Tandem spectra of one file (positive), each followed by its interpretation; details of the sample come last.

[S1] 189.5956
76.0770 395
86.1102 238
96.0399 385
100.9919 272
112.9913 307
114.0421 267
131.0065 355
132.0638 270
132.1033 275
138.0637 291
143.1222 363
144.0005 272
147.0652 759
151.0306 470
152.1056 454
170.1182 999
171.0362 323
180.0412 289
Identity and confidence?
Unknown. RT 54 s.

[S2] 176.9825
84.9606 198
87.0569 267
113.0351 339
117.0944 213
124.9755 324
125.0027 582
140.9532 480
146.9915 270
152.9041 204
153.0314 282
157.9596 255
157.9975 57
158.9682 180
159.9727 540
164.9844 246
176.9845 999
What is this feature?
Reads as inorganic or metal-containing ion. This scan alone may not settle the call. RT 61 s.

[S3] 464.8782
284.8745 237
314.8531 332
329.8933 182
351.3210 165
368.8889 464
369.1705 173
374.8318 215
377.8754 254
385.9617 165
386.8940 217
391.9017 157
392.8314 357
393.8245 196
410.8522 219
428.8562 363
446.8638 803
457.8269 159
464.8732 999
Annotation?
Neutral losses: H2O to 446.8638, 2 H2O to 428.8562. RT 67 s.

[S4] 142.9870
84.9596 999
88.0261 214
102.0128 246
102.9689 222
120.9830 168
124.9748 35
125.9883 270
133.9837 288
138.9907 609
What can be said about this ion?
Reads as inorganic or metal-containing ion. RT 75 s.

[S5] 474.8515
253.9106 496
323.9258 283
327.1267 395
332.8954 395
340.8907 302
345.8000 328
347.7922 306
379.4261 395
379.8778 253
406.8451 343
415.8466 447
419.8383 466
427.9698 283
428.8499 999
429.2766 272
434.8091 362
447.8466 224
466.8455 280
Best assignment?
Neutral losses: CH2O2 to 428.8499. Candidate ion formulas, none certain: C8H9BrKN2O10S2+ (score 0.57, explains 63%). Top candidate: [M+K]+ of C8H9BrN2O10S2. Under C8H9BrKN2O10S2+: peaks explained: 428.8499 C7H7BrKN2O8S2+, 415.8466 C7H8BrKNO8S2+, 347.7922 C2BrKNO8S2+, 323.9258 C6H7KNO8S2+. RT 77 s.

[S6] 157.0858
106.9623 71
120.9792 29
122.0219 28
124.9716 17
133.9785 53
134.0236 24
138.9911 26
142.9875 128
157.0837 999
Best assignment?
Reads as inorganic or metal-containing ion. RT 118 s.

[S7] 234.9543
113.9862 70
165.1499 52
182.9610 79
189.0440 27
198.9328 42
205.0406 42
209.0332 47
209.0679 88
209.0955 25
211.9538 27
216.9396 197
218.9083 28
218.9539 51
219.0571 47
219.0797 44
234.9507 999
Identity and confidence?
Reads as inorganic or metal-containing ion. This scan alone may not settle the call. RT 119 s.

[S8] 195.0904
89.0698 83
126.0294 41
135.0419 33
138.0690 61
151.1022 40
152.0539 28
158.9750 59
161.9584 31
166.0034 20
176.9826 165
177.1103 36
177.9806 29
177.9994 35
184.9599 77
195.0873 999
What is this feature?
Neutral losses: CO2 to 151.1022. RT 133 s.

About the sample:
Species: Homo sapiens
Mass spectrometer: maXis
Preparation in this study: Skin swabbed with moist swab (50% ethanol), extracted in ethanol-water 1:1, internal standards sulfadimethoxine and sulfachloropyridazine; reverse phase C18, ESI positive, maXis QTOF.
This injection: extract: ethanol-water 1:1; method: C18 reverse phase, ESI positive, maXis; material: facial skin swab; clinical group: healthy
Title: Shiseido skin samples
Accession: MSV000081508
